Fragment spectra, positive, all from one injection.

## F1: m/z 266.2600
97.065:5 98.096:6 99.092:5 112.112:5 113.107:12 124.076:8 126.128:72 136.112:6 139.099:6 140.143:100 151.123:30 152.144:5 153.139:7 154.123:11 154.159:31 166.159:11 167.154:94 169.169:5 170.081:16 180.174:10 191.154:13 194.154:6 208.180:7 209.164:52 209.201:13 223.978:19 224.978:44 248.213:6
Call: Small ions: 167.154 C10H19N2+, 166.159 C11H20N+, 154.159 C10H20N+, 153.139 C9H17N2+, 152.144 C10H18N+, 151.123 C9H15N2+, 140.143 C9H18N+, 136.112 C9H14N+, 126.128 C8H16N+, 113.107 C6H13N2+, 112.112 C7H14N+, 99.092 C5H11N2+, 98.096 C6H12N+. Formula: undetermined. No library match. It comes off at 5161 s.

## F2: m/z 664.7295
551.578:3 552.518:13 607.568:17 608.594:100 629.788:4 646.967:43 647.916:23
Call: Likely inorganic or metal-containing ion. This scan alone may not settle the call. It comes off at 5165 s.

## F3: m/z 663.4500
439.203:5[C26H32O4P+] 495.265:70[C30H40O4P+] 551.328:100[C34H48O4P+] 607.391:54[C38H56O4P+ loss of C4H8] 663.456:11[C42H64O4P+ (precursor)]
Call: [M+H]+ of C42H63O4P, probably Tris(2,4-di-tert-butylphenyl)phosphate, CC(C)(C)c1ccc(OP(=O)(Oc2ccc(C(C)(C)C)cc2C(C)(C)C)Oc2ccc(C(C)(C)C)cc2C(C)(C)C)c(C(C)(C)C)c1. It comes off at 5166 s.
Structure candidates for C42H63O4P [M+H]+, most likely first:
Tris(2,4-di-tert-butylphenyl)phosphate, CC(C)(C)c1ccc(OP(=O)(Oc2ccc(C(C)(C)C)cc2C(C)(C)C)Oc2ccc(C(C)(C)C)cc2C(C)(C)C)c(C(C)(C)C)c1: 80%
tris(3,5-ditert-butylphenyl) phosphate, CC(C)(C)c1cc(OP(=O)(Oc2cc(C(C)(C)C)cc(C(C)(C)C)c2)Oc2cc(C(C)(C)C)cc(C(C)(C)C)c2)cc(C(C)(C)C)c1: 4%
not listed: 16%

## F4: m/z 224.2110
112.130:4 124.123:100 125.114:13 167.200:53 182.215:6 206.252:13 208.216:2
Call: Ion formula C13H26N3+; adduct and structure open. This scan alone may not settle the call. It comes off at 5168 s.

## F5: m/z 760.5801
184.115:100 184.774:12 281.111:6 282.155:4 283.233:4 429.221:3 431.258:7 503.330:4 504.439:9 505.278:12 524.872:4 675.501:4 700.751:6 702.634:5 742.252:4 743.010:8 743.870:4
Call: Best ion formula, uncertain: C42H83NO8P+. This scan alone may not settle the call. Much of the strong signal is not assigned to this ion. It comes off at 5169 s.

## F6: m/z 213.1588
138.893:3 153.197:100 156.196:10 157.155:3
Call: Best ion formula, uncertain: C11H21N2O2+. Much of the strong signal is not assigned to this ion. It comes off at 5172 s.

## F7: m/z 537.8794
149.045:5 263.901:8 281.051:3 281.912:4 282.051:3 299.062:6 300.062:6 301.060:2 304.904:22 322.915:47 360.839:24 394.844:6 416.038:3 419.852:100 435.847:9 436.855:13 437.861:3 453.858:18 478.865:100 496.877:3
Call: Likely inorganic or metal-containing ion. It comes off at 5178 s.

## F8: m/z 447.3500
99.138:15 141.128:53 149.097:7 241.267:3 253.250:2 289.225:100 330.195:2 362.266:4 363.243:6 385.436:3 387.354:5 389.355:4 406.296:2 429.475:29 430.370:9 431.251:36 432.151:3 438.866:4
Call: Small ions: 149.097 C10H13O+, 141.128 C9H17O+. Formula: undetermined. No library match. It comes off at 5181 s.

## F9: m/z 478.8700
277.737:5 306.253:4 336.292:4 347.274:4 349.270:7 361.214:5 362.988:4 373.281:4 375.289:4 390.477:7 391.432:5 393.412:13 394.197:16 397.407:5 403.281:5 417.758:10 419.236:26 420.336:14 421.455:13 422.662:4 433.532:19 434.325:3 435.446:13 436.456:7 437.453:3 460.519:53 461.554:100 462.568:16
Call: Likely inorganic or metal-containing ion. This scan alone may not settle the call. It comes off at 5185 s.

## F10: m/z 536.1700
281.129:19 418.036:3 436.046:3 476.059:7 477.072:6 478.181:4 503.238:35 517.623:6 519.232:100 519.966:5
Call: Likely siloxane background ion. This scan alone may not settle the call. It comes off at 5189 s.

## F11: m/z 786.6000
184.146:100 184.988:7 522.604:2 601.552:3 643.652:2 645.826:4 655.899:2 701.548:6[C40H78O7P+ loss of C4H7NO] 702.255:2 712.956:2 723.365:4 724.670:3 726.799:7 727.918:6 728.845:6 744.938:4 751.605:3 756.190:2 758.079:2 768.319:7 768.994:15 769.888:9
Call: Best ion formula, uncertain: C44H85NO8P+. It comes off at 5190 s.

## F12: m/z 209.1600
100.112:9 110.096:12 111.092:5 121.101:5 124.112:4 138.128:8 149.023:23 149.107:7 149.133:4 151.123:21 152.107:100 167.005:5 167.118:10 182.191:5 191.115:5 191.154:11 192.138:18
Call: Formula: undetermined. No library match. It comes off at 5191 s.

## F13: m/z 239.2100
98.096:5[C6H12N+] 116.968:4 117.971:1 124.112:7[C8H14N+] 125.096:5[C8H13O+] 126.128:4[C8H16N+] 127.131:3 138.000:3 138.128:6[C9H16N+] 139.112:6[C9H15O+] 139.123:3[C8H15N2+] 140.126:2 156.138:1 162.000:1 164.143:7[C11H18N+ loss of C3H9NO] 165.128:1 178.159:3[C12H20N+ loss of C2H7NO] 179.027:3 180.995:2 182.154:38[C11H20NO+ loss of C3H7N] 195.036:1 196.039:3 196.169:11[C12H22NO+ loss of C2H5N] 197.040:6 221.201:9[C14H25N2+ loss of H2O] 222.185:13[C14H24NO+ loss of NH3] 239.212:100[C14H27N2O+ (precursor)]
Call: C14H27N2O+; most likely C14H26N2O as [M+H]+. No structure assigned. It comes off at 5194 s.

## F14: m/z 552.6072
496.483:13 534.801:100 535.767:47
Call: Best ion formula, uncertain: C37H78NO+. This scan alone may not settle the call. It comes off at 5195 s.

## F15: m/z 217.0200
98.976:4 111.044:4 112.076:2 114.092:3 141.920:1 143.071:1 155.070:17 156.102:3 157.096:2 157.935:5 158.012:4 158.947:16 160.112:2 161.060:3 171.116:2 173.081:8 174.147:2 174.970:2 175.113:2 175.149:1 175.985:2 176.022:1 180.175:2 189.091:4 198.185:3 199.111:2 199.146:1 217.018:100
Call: Formula: undetermined. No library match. It comes off at 5196 s.

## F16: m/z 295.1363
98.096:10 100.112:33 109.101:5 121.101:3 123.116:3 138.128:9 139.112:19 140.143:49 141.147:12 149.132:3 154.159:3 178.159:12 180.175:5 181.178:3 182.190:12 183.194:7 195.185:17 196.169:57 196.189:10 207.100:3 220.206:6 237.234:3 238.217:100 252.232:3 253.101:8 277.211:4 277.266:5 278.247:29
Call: Small ions: 100.112 C6H14N+, 98.096 C6H12N+. Formula: undetermined. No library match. It comes off at 5201 s.

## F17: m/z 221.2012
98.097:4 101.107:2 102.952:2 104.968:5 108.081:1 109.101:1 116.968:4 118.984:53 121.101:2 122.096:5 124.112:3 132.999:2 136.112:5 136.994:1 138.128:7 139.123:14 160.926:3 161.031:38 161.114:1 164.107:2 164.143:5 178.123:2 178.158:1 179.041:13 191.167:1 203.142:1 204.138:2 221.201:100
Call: Best ion formula, uncertain: C14H25N2+. This ion alone may not settle the call. It comes off at 5209 s.

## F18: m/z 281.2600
95.085:2[C7H11+] 98.096:2[C6H12N+] 100.112:10[C6H14N+] 109.101:2[C8H13+] 121.101:1[C9H13+] 123.117:2[C9H15+] 124.112:2[C8H14N+] 125.096:5[C8H13O+] 126.128:7[C8H16N+] 127.131:2 138.128:2[C9H16N+] 139.112:5[C9H15O+] 140.143:11[C9H18N+] 141.147:6 164.143:4[C11H18N+] 166.159:1[C11H20N+] 180.175:1[C12H22N+] 181.169:4[C11H21N2+] 182.154:20[C11H20NO+ loss of C6H13N] 182.173:5 196.169:1[C12H22NO+ loss of C5H11N] 206.190:2[C14H24N+ loss of C3H9NO] 224.201:26[C14H26NO+ loss of C3H7N] 238.216:10[C15H28NO+ loss of C2H5N] 263.251:2 264.232:10[C17H30NO+ loss of NH3] 264.269:2 281.259:100[C17H33N2O+ (precursor)]
Call: C17H33N2O+; most likely C17H32N2O as [M+H]+. No structure assigned. It comes off at 5210 s.

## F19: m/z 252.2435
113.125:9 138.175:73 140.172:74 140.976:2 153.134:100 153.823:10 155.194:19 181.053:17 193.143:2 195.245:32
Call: Ion formula C15H30N3+; adduct and structure open. This scan alone may not settle the call. Much of the strong signal is not assigned to this ion. It comes off at 5214 s.

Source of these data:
Organism: Homo sapiens
MS platform: LTQ Orbitrap Velos
Treatment: icMERS-CoV infection
Method: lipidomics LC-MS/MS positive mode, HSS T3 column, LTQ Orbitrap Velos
Material: primary human airway epithelial cells
Time: 24 h
Project: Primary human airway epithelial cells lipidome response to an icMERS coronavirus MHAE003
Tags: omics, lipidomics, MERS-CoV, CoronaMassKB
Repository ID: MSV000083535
